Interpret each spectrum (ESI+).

{"Title": "F1", "Pepmass": 425.2137, "Z": "1+", "data": [[91.921,46],[91.926,71],[121.063,58,"C6H10NaO+"],[123.042,999,"C5H8NaO2+"],[137.057,357,"C6H10NaO2+"],[165.052,96,"C7H10NaO3+"],[176.810,45],[181.084,107,"C8H14NaO3+"],[195.100,45,"C9H16NaO3+"],[237.108,57],[295.152,317,"C14H24NaO5+ loss of C6H10O3"],[305.314,45],[425.214,608,"precursor"]]}
-> Tentative composition C20H34NaO8+. This spectrum alone may not be enough to confirm it. Estimated probability 0.68. Observed at 604 s.

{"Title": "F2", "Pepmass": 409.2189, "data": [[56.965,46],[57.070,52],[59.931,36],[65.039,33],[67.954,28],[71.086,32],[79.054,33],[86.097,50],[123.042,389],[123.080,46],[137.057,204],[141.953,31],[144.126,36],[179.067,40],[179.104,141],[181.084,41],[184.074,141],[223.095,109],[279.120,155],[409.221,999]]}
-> By mass alone: 123.080 C8H11O+, 86.097 C5H12N+, 79.054 C6H7+, 71.086 C5H11+, 65.039 C5H5+, 57.070 C4H9+. Observed at 628 s.

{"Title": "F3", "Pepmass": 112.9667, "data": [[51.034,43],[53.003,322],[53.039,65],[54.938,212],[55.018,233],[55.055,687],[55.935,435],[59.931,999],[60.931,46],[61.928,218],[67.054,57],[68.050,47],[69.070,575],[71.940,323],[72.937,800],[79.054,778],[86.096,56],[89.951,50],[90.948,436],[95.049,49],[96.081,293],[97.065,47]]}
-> No annotation. Observed at 625 s.

{"Title": "F4", "Pepmass": 377.1927, "Z": "1+", "data": [[55.054,27,"C4H7+"],[56.004,17],[56.965,80],[79.054,36,"C6H7+"],[120.846,21],[123.042,29,"C5H8NaO2+"],[193.083,170,"C9H14NaO3+ loss of C10H16O3"],[207.100,114,"C10H16NaO3+ loss of C9H14O3"],[349.211,24],[377.193,999,"precursor"]]}
-> Tentative composition C19H30NaO6+. Estimated probability 0.85. Observed at 611 s.
Ranked candidates for C19H30O6 [M+Na]+: C=C(C)C(=O)OCC1(CC)COC(C(C)(C)COC(=O)C(=C)C)OC1 (16%); C=CC(=O)OCC1(CC)COC(C(C)(CC)COC(=O)C(=C)C)OC1 (5%); C=C(C)C(=O)OCC1(CC)CCOC(C(C)(C)COC(=O)C(=C)C)O1 (4%); 2-(4-heptylphenoxy)-6-(hydroxymethyl)oxane-3,4,5-triol, CCCCCCCc1ccc(OC2OC(CO)C(O)C(O)C2O)cc1 (4%); C=C(C)C(=O)OCC(C)(C)C1OCC(CC)(C(C)C(=C)C(=O)O)CO1 (3%); none of these (68%)

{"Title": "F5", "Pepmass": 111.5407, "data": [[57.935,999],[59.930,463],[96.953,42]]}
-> Reads as inorganic or metal-containing ion. Estimated probability 0.65. Observed at 603 s.

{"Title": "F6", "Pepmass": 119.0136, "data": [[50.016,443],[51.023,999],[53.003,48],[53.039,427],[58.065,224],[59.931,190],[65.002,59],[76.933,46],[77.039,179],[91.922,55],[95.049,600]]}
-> By mass alone: 53.039 C4H5+. Observed at 643 s.

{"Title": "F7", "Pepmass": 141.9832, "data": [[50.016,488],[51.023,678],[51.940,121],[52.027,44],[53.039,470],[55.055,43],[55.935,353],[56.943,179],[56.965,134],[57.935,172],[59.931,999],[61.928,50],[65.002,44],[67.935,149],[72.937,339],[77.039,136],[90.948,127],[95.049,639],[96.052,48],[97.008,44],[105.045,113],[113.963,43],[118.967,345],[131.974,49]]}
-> Not annotated. Observed at 617 s.

{"Title": "F8", "Pepmass": 367.1720, "data": [[52.968,65],[70.095,54],[81.070,65,"C6H9+"],[113.893,68],[123.042,999,"C5H8NaO2+"],[135.851,61],[137.057,270,"C6H10NaO2+"],[186.051,71],[204.960,63],[221.115,83,"C11H18NaO3+ loss of C6H10O4"],[237.111,106,"C13H17O4+ loss of C4H11NaO3"]]}
-> Tentative composition C17H28NaO7+. Estimated probability 0.66. Observed at 622 s.

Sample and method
Organism: Homo sapiens
Instrument: Q Exactive
Clinical group: first episode psychosis
Material: plasma
Data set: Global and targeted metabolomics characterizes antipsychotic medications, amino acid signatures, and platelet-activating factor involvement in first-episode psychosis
